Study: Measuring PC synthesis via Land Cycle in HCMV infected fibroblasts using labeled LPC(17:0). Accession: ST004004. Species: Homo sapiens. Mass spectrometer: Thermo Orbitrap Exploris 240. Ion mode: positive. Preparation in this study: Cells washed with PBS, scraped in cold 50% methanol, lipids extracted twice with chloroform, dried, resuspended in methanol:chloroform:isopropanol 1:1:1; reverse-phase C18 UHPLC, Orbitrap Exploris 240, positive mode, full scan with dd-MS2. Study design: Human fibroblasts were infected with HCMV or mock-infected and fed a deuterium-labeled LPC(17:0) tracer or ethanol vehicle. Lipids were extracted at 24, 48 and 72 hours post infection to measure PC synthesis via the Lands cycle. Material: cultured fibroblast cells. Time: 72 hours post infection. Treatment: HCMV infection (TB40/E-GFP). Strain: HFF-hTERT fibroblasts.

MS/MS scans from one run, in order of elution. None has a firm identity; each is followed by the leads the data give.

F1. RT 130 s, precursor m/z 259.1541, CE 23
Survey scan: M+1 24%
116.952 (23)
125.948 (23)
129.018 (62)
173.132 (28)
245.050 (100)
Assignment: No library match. No confident formula.

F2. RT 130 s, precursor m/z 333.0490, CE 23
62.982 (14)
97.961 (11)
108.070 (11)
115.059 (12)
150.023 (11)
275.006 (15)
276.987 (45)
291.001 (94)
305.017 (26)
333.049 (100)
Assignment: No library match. No confident formula. Neutral losses: C2H4 to 305.017, C3H6 to 291.001, C4H8 to 276.987.

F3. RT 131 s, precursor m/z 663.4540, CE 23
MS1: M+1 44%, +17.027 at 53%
331.112 (5)
495.266 (20) (C30H40O4P+)
535.114 (5)
551.328 (71) (C34H48O4P+)
607.391 (100) (C38H56O4P+ (C4H8 lost))
663.453 (31) (C42H64O4P+ precursor)
Assignment: Likely Tris(2,4-di-tert-butylphenyl)phosphate, CC(C)(C)c1ccc(OP(=O)(Oc2ccc(C(C)(C)C)cc2C(C)(C)C)Oc2ccc(C(C)(C)C)cc2C(C)(C)C)c(C(C)(C)C)c1 (C42H63O4P, [M+H]+). Estimated probability 0.77.
Structure candidates for C42H63O4P [M+H]+, most likely first: 77% Tris(2,4-di-tert-butylphenyl)phosphate, CC(C)(C)c1ccc(OP(=O)(Oc2ccc(C(C)(C)C)cc2C(C)(C)C)Oc2ccc(C(C)(C)C)cc2C(C)(C)C)c(C(C)(C)C)c1; 23% other

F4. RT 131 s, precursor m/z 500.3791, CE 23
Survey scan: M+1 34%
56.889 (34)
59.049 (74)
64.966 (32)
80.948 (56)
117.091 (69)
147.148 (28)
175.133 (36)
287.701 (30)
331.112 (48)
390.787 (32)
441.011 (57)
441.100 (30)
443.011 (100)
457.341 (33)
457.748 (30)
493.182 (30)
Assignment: Best ion formula, uncertain: C24H54NO9+. This scan alone may not settle the call. Some main peaks are unassigned, so the spectrum may be mixed.

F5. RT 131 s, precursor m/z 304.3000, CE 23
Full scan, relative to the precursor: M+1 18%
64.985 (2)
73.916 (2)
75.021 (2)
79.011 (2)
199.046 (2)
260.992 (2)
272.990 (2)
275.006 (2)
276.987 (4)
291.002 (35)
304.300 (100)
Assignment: Best ion formula, uncertain: C21H38N+.

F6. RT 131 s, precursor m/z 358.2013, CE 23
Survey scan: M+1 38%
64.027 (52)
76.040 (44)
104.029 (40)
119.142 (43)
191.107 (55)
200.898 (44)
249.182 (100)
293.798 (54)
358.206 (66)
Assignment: Best ion formula, uncertain: C21H28NO4+. This scan alone may not settle the call.

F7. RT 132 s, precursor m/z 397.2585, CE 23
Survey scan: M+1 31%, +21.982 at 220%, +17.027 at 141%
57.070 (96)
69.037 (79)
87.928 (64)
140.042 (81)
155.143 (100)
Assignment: Best ion formula, uncertain: C22H37O6+.

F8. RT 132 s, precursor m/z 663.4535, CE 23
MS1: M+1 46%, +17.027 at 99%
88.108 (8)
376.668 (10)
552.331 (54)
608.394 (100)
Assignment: Composition C42H64O4P+; not identified further. This scan alone may not settle the call.

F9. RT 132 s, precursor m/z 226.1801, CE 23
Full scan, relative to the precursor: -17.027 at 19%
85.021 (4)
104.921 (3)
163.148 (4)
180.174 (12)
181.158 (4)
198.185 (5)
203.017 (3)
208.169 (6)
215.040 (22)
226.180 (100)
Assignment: Best ion formula, uncertain: C13H24NO2+. This scan alone may not settle the call.

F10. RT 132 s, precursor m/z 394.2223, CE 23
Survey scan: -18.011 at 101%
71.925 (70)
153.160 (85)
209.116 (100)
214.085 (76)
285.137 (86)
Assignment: Best ion formula, uncertain: C21H32NO6+. This ion alone may not settle the call.

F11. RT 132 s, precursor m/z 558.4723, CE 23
59.049 (67) (C3H7O+)
117.091 (100) (C6H13O2+)
175.133 (68) (C9H19O3+)
233.175 (33) (C12H25O4+)
256.972 (11)
369.299 (22) (C22H41O4+)
397.331 (44) (C24H45O4+)
400.192 (11)
441.014 (19)
443.010 (26)
500.968 (13)
512.949 (18)
537.911 (11)
541.391 (25)
Assignment: Best ion formula, uncertain: C32H64NO6+. The spectrum may be mixed.

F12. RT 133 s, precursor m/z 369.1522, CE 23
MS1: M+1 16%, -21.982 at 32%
57.070 (4) (C4H9+)
80.948 (3)
81.070 (2) (C6H9+)
126.830 (2)
127.112 (6) (C8H15O+)
194.879 (2)
249.182 (2)
299.062 (2)
309.131 (10) (C14H22NaO6+ (C2H4O2 lost))
327.142 (6) (C14H24NaO7+ (C2H2O lost))
334.751 (2)
343.058 (2)
369.152 (100) (C16H26NaO8+ precursor)
Assignment: Best ion formula, uncertain: C16H26NaO8+. Estimated probability 0.81.

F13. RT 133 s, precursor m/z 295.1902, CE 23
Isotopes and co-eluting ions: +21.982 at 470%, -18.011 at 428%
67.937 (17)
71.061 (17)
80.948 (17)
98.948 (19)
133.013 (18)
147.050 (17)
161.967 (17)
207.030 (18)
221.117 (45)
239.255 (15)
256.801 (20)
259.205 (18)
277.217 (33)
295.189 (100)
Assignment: Best ion formula, uncertain: C17H27O4+. This ion alone may not settle the call.

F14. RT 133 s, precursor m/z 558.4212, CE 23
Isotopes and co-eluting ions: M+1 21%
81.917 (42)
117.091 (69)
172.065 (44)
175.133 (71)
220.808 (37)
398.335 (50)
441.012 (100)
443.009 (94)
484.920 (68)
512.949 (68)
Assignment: Best ion formula, uncertain: C27H60NO10+. This scan alone may not settle the call. Some main peaks are unassigned, so the spectrum may be mixed.

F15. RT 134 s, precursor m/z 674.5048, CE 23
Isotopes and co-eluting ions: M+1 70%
78.976 (22)
80.948 (33)
115.075 (38) (C6H11O2+)
117.091 (100) (C6H13O2+)
175.133 (84) (C9H19O3+)
195.017 (25)
233.174 (35) (C12H25O4+)
268.325 (26)
420.469 (25)
443.428 (25)
506.898 (26)
Assignment: Tentatively PPG (11), CC(O)COC(C)COC(C)COC(C)COC(C)COC(C)COC(C)COC(C)COC(C)COC(C)COC(C)CO (C33H68O12, [M+NH4]+). This scan alone may not settle the call. Estimated probability 0.66.
Structure candidates for C33H68O12 [M+NH4]+, most likely first: 66% PPG (11), CC(O)COC(C)COC(C)COC(C)COC(C)COC(C)COC(C)COC(C)COC(C)COC(C)COC(C)CO; 34% other
